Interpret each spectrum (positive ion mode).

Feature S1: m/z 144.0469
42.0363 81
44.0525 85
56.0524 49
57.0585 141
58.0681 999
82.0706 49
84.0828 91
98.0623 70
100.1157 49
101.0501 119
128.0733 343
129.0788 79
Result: Unknown. Eluted at 326 s.

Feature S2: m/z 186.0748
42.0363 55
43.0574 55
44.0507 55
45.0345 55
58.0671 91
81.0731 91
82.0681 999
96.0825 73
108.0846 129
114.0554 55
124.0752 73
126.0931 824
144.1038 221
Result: Low-mass fragments fit 58.0671 C3H8N+, 45.0345 C2H5O+, 44.0507 C2H6N+. Eluted at 326 s.

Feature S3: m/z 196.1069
55.0605 97
70.0736 97
82.0706 146
91.0562 97 C7H7+
95.0617 97 C5H7N2+
96.0714 195
109.0788 299
111.0973 146
123.0926 999 C7H11N2+ (C2H3NO2 lost)
126.0931 97 C7H12NO+ (C2H2N2O lost)
134.0380 97
137.0910 97
152.1222 97
196.1096 97 C9H14N3O2+ (precursor)
Result: Tentative composition C9H14N3O2+. Eluted at 327 s.

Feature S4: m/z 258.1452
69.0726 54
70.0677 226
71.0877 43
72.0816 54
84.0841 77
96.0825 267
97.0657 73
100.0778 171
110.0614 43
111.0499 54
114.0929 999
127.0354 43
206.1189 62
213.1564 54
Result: Low-mass fragments fit 100.0778 C5H10NO+, 96.0825 C6H10N+, 72.0816 C4H10N+. Eluted at 327 s.

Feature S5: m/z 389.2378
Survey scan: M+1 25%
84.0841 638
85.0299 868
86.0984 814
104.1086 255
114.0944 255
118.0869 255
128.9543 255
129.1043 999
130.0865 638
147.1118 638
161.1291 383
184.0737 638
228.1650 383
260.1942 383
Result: Low-mass fragments fit 129.1043 C6H13N2O+, 118.0869 C5H12NO2+, 104.1086 C5H14NO+, 86.0984 C5H12N+, 85.0299 C4H5O2+. Possible markers: 104.1086 (choline). Eluted at 327 s.

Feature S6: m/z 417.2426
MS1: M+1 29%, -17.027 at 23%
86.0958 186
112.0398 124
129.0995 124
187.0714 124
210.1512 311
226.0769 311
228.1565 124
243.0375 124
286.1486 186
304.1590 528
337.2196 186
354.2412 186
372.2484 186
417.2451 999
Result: Low-mass fragments fit 86.0958 C5H12N+. Possible markers: 86.0958 (leucine or isoleucine immonium). Eluted at 327 s.

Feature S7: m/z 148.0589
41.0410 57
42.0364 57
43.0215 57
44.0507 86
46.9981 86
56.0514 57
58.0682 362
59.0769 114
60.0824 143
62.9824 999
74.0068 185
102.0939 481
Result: No annotation. Eluted at 327 s.

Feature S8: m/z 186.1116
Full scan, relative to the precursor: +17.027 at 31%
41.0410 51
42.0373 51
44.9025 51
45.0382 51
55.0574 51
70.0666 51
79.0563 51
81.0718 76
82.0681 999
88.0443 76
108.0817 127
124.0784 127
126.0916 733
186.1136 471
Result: C9H16NO3+; most likely C9H15NO3 as [M+H]+. No structure assigned. Eluted at 327 s.

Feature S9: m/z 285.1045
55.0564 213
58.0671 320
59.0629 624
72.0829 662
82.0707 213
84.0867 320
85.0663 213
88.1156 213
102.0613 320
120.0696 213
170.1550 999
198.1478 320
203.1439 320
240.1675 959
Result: Low-mass fragments fit 72.0829 C4H10N+, 58.0671 C3H8N+. Eluted at 327 s.

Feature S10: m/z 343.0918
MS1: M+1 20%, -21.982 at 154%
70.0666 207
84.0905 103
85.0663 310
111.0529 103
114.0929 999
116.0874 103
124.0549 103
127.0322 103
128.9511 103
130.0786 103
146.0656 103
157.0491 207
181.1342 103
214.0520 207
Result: Neutral losses: C5H7NO3 to 214.0520. Low-mass fragments fit 70.0666 C4H8N+. Possible markers: 70.0666 (proline immonium). Eluted at 327 s.

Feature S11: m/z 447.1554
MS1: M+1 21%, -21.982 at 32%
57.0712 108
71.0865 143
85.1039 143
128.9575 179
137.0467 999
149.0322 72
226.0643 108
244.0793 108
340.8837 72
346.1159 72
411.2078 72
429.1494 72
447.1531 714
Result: Neutral losses: C8H13NO5 to 244.0793. Low-mass fragments fit 71.0865 C5H11+, 57.0712 C4H9+. Eluted at 328 s.

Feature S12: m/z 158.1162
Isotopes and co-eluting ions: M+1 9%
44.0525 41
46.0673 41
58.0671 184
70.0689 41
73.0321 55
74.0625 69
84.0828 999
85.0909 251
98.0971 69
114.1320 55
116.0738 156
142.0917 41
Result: Tentative formulas, best first: C8H16NO2+ 0.44. Eluted at 328 s.

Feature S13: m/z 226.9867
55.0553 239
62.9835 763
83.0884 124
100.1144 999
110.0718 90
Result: Unassigned. The spectrum may be mixed. Eluted at 328 s.

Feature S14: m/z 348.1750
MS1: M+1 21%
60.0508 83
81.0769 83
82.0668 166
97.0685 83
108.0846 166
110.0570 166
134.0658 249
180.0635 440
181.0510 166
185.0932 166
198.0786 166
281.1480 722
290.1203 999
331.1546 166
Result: Low-mass fragments fit 82.0668 C5H8N+. Eluted at 328 s.

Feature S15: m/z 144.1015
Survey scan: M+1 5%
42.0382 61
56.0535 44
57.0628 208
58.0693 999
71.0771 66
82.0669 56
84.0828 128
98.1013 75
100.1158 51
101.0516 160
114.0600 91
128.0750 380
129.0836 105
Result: Not annotated. Eluted at 329 s.

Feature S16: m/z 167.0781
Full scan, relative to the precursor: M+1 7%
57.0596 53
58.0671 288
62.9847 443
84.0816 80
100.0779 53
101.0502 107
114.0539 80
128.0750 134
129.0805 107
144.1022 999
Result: Low-mass fragments fit 84.0816 C5H10N+. Eluted at 329 s.

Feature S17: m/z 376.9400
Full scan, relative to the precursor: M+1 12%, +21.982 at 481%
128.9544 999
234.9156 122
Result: Likely inorganic or metal-containing ion. Eluted at 329 s.

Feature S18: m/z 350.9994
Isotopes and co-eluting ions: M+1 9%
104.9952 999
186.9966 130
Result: Likely salt cluster ion: C8H12O8Na5+. Eluted at 329 s.

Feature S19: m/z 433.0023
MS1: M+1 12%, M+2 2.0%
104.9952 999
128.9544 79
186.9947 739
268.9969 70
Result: Likely salt cluster ion: C10H15O10Na6+. Eluted at 330 s.

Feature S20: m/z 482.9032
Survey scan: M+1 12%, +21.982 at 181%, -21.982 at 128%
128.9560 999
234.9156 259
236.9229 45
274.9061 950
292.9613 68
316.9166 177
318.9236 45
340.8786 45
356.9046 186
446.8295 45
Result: Likely inorganic or metal-containing ion. Eluted at 330 s.

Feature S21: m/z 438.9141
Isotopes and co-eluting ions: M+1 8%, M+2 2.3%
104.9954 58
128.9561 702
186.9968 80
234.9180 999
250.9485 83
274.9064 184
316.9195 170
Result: Likely inorganic or metal-containing ion. Eluted at 330 s.

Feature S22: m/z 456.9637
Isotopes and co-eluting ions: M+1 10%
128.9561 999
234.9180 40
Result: Likely inorganic or metal-containing ion. Eluted at 330 s.

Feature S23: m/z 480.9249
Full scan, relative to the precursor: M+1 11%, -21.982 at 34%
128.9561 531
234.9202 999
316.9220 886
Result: Likely inorganic or metal-containing ion. Eluted at 330 s.

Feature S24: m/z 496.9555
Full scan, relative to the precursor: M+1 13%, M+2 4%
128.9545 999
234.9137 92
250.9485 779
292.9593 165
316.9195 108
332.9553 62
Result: Likely inorganic or metal-containing ion. Eluted at 330 s.

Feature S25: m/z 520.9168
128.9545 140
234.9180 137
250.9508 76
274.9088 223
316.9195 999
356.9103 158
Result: Likely inorganic or metal-containing ion. Eluted at 330 s.

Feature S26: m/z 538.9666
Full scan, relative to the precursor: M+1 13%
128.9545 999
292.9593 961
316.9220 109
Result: Likely inorganic or metal-containing ion. Eluted at 330 s.

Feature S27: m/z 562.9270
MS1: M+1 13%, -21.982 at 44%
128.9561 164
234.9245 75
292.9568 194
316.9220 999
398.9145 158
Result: Likely inorganic or metal-containing ion. Eluted at 330 s.

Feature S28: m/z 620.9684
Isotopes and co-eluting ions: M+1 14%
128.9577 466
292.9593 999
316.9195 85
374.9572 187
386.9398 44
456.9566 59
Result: Likely inorganic or metal-containing ion. Eluted at 330 s.

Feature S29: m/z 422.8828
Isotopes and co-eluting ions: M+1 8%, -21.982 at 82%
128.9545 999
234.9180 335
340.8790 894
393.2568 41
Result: Likely inorganic or metal-containing ion. Eluted at 331 s.

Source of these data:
Species: Haliotis discus hannai
Instrument: ABI Sciex 5600 TripleTOF
Acclimation: 30 °C for 62 days
Treatment: 31 °C acute heat for 3 hours
Material: hepatopancreas
Method: positive ion mode, HILIC
Run details: heat exposure: group H exposure to 31°C for 3hours; chromatography: HILIC; Acquity UPLC BEH Amide (100 x 2.1mm, 1.7µm)
Dataset: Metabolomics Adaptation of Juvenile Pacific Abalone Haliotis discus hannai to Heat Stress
